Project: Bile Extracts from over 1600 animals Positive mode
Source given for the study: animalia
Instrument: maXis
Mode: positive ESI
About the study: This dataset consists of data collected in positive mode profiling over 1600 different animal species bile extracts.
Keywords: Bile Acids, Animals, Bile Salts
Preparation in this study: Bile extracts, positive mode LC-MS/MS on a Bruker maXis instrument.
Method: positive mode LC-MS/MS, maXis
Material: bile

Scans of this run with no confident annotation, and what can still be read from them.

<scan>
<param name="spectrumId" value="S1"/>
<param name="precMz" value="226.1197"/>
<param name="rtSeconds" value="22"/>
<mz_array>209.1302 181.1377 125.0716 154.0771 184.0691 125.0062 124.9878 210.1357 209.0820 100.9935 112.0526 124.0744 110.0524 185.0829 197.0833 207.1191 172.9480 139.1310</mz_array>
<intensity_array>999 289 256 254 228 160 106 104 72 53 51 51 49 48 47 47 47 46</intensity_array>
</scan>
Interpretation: Ion formula C8H21NO4P+; adduct and structure open. This scan alone may not settle the call. Some main peaks are unassigned, so the spectrum may be mixed.

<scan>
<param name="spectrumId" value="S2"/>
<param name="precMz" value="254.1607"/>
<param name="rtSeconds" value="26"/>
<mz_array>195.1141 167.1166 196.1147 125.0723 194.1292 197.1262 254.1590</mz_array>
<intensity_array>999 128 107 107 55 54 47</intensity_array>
<annotation>"C10H15N2O2+ loss of CH5N3" "C9H15N2O+ loss of C2H5N3O" "" "C6H9N2O+ loss of C5H11N3O" "C10H16N3O+ loss of CH4N2O" "" "precursor"</annotation>
</scan>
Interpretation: Tentatively Verpacamide A, NC(N)=NCCCC1NC(=O)C2CCCN2C1=O or a related isomer (C11H19N5O2, [M+H]+). Likely class: Carboxylic acids and derivatives.
Ranked candidates for C11H19N5O2 [M+H]+: Verpacamide A, NC(N)=NCCCC1NC(=O)C2CCCN2C1=O, p=57%; something else, p=43%

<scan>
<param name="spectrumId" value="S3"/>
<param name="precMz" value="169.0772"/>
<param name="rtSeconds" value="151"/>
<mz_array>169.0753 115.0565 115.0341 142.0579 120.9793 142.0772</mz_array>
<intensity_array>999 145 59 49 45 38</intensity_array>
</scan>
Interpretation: Ion formula C11H9N2+; adduct and structure open. This scan alone may not settle the call.

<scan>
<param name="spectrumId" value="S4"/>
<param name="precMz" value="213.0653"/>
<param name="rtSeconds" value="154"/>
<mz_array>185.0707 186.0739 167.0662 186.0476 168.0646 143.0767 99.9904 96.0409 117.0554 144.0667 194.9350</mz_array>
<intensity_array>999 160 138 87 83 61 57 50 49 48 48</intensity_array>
<annotation>"C11H9N2O+ loss of CO" "" "" "" "" "" "" "" "" "" ""</annotation>
</scan>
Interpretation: Ion C12H9N2O2+, likely [M+H]+ of C12H8N2O2; structure open. This scan alone may not settle the call.
Ranked candidates for C12H8N2O2 [M+H]+: 9H-beta-carboline-3-carboxylic acid, O=C(O)c1cc2c3ccccc3nc-2c[nH]1, p=11%; 9H-pyrido[3,4-b]indole-3-carboxylic acid, O=C(O)c1cc2c(cn1)[nH]c1ccccc12, p=4%; something else, p=85%

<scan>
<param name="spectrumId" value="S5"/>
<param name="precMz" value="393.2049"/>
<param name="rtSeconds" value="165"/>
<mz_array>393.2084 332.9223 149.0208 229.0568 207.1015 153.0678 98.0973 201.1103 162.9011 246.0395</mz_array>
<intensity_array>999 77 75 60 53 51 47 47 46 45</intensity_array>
<annotation>"precursor" "" "" "C6H13O9+ loss of C10H21Na" "C12H15O3+ loss of C4H19NaO6" "" "" "" "" ""</annotation>
</scan>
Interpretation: Tentative composition C16H34NaO9+. This ion alone may not settle the call.

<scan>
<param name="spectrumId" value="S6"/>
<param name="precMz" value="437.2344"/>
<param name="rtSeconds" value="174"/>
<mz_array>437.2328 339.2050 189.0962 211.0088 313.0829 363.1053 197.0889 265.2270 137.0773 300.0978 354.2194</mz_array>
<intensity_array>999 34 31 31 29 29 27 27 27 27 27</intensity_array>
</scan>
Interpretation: Ion formula C18H38NaO10+; adduct and structure open. This ion alone may not settle the call.

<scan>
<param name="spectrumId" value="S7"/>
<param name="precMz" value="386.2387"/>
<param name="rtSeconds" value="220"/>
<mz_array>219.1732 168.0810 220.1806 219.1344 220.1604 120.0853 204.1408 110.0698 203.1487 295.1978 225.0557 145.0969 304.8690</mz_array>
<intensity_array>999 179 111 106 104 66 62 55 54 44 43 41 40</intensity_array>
<annotation>"C15H23O+ loss of C7H9N3O2" "C12H10N+" "C13H22N3+ loss of C9H10O3" "" "" "" "" "C5H8N3+" "" "" "" "C6H13N2O2+" ""</annotation>
</scan>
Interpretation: Tentative composition C22H32N3O3+. This scan alone may not settle the call.
Ranked candidates for C22H31N3O3 [M+H]+: CC(C)(C)c1cc(CN2Cc3[nH]cnc3CC2C(=O)O)cc(C(C)(C)C)c1O (in silico), p=11%; something else, p=89%

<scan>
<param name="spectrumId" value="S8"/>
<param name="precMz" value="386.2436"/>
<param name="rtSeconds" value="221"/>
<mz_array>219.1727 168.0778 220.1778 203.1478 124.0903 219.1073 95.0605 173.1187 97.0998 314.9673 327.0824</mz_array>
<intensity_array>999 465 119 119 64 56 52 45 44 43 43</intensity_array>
<annotation>"" "" "" "" "" "" "C5H7N2+" "" "C7H13+" "" ""</annotation>
</scan>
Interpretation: Ion C22H32N3O3+, likely [M+H]+ of C22H31N3O3; structure open.
Ranked candidates for C22H31N3O3 [M+H]+: CC(C)(C)c1cc(CN2Cc3[nH]cnc3CC2C(=O)O)cc(C(C)(C)C)c1O (in silico), p=17%; something else, p=83%

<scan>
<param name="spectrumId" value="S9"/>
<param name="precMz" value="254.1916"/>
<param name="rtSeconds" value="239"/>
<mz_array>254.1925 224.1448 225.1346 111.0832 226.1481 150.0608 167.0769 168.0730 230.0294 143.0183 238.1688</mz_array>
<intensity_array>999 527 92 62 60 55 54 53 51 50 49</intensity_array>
<annotation>"precursor" "C16H18N+ loss of C2H6" "" "" "" "" "" "" "" "" ""</annotation>
</scan>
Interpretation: Ion formula C18H24N+; adduct and structure open. This scan alone may not settle the call.

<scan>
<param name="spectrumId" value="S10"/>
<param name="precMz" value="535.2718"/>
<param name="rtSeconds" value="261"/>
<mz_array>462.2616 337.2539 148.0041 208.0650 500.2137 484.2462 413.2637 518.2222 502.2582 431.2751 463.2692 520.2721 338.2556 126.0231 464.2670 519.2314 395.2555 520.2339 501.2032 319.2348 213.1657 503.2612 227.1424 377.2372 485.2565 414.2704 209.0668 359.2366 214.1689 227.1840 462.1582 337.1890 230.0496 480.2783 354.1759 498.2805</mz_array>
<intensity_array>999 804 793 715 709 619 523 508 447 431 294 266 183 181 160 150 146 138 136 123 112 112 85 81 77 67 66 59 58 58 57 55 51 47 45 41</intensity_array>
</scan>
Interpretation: Ion formula C27H44NaO7S+; adduct and structure open. This ion alone may not settle the call.

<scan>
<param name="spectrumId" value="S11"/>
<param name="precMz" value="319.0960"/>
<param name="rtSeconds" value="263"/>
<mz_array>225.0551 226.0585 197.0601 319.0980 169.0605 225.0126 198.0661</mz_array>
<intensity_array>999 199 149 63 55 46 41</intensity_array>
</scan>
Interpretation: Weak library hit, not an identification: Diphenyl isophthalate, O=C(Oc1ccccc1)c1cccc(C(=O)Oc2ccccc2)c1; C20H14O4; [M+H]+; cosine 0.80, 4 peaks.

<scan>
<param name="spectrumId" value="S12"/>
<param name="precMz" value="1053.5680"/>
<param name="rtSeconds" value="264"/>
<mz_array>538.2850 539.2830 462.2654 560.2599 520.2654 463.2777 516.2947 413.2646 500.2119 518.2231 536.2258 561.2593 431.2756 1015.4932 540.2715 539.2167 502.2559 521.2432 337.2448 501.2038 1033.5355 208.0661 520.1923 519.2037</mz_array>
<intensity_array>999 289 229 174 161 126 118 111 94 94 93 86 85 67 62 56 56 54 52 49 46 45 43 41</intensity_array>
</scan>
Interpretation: Ion formula C52H90N2NaO14S2+; adduct and structure open. Some main peaks are unassigned, so the spectrum may be mixed.

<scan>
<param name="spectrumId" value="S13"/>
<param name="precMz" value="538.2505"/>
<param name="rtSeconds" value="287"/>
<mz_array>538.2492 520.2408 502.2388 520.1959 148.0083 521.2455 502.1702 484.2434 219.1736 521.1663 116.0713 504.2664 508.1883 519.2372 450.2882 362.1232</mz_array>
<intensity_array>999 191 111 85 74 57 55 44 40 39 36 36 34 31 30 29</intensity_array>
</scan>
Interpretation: Neutral losses: H2O to 520.2408, H2S to 504.2664. Fragments with one fitting formula: 116.0713 C5H10NO2+.

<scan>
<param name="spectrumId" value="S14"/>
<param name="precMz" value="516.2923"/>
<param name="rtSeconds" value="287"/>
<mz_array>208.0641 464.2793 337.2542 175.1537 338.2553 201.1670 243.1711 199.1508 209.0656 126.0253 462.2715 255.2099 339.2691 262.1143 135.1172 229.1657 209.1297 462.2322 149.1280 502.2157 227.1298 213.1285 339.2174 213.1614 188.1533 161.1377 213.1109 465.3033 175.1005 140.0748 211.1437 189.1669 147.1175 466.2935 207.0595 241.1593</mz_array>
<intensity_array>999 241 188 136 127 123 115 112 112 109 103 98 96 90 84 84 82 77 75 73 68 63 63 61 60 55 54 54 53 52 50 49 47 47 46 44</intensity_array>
<annotation>"C7H14NO4S+" "" "" "" "C16H36NO6+ loss of C10H10OS" "C12H25S+" "" "C12H23S+" "" "" "" "C19H27+" "" "" "C10H15+" "" "" "" "" "" "" "" "" "C16H21+" "" "" "C11H17O4+" "" "" "" "" "C11H25S+" "C11H15+" "" "" "C17H21O+"</annotation>
</scan>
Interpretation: [M+H]+ of C26H45NO7S; probably Taurocholic acid, CC(CCC(=O)NCCS(=O)(=O)O)C1CCC2C3C(O)CC4CC(O)CCC4(C)C3CC(O)C12C or a near isomer. Likely class: Steroids and steroid derivatives. This scan alone may not settle the call.
Ranked candidates for C26H45NO7S [M+H]+: CC(CCC(=O)NCCS(=O)(=O)O)C1CCC2C3(O)CCC4CC(O)CCC4(C)C3CC(O)C12C, p=7%; Taurocholic acid, CC(CCC(=O)NCCS(=O)(=O)O)C1CCC2C3C(O)CC4CC(O)CCC4(C)C3CC(O)C12C, p=6%; something else, p=87%

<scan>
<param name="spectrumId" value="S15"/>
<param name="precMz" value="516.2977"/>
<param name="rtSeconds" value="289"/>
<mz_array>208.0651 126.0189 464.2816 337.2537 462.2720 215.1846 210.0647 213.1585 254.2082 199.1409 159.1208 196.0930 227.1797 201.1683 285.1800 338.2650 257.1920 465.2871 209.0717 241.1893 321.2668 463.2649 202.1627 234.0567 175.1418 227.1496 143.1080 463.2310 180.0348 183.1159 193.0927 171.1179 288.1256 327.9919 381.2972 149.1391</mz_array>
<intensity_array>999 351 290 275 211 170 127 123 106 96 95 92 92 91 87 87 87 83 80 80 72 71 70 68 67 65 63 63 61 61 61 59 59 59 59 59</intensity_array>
<annotation>"C7H14NO4S+" "C5H4NO3+" "" "" "" "" "" "" "" "" "C9H19S+" "" "C17H23+" "C12H25S+" "" "" "" "" "" "" "" "" "C11H24NS+" "" "" "" "C8H15O2+" "" "" "C14H15+" "" "C13H15+" "C13H22NO4S+" "" "C23H41O4+ loss of C3H5NO3S" ""</annotation>
</scan>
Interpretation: Tentatively CC(CCC(=O)NCCS(=O)(=O)O)C1C(O)CC2C3C(O)CC4CC(O)CCC4(C)C3CCC21C or a related isomer (C26H45NO7S, [M+H]+). Likely class: Steroids and steroid derivatives.
Ranked candidates for C26H45NO7S [M+H]+: CC(CCC(=O)NCCS(=O)(=O)O)C1C(O)CC2C3C(O)CC4CC(O)CCC4(C)C3CCC21C, p=7%; CC(CCC(=O)NCCS(=O)(=O)O)C1CCC2C3(O)CCC4CC(O)CCC4(C)C3CC(O)C12C, p=6%; something else, p=87%

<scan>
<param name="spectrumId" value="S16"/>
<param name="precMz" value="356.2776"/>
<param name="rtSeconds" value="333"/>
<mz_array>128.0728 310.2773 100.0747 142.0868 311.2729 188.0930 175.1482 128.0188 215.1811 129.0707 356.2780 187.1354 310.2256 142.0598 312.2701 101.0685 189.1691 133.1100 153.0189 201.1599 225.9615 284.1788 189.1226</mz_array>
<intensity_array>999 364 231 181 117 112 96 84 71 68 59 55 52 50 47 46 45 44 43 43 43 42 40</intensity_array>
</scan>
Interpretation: Ion formula C20H38NO4+; adduct and structure open. This scan alone may not settle the call. Some main peaks are unassigned, so the spectrum may be mixed.
